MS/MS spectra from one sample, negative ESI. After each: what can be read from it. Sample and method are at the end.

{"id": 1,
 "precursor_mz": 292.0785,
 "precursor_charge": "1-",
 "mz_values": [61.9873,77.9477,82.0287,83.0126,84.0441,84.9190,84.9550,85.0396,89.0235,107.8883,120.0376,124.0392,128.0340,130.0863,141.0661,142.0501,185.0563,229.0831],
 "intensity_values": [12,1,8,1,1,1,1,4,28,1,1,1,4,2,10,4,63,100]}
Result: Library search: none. Candidate ion formulas, none certain: C9H14N3O8- 0.41. RT 455 s.

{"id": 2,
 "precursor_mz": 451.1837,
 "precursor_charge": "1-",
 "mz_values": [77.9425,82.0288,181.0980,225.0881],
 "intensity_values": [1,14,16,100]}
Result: Ion formula probably C20H27N4O8-. Another ion of the same compound would help confirm this. RT 470 s.
Peaks: 225.0881 = C10H13N2O4-; 181.0980 = C9H13N2O2-

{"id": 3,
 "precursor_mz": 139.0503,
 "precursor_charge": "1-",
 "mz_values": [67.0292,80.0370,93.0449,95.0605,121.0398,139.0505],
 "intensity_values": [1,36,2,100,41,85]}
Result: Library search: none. No confident formula. Neutral losses: H2O to 121.0398, CO2 to 95.0605. RT 473 s.

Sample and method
Organism: Homo sapiens
Mass spectrometer: Thermo Q Exactive HF hybrid Orbitrap
Preparation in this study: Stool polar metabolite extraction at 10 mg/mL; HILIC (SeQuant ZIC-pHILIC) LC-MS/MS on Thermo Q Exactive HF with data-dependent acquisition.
Sample: clinical group: peanut allergic; material: feces; time: infancy; allergic infant: Allergic infant; chromatography: HILIC; SeQuant ZIC-pHILIC (150 x 2.1 mm,5um)
Dataset: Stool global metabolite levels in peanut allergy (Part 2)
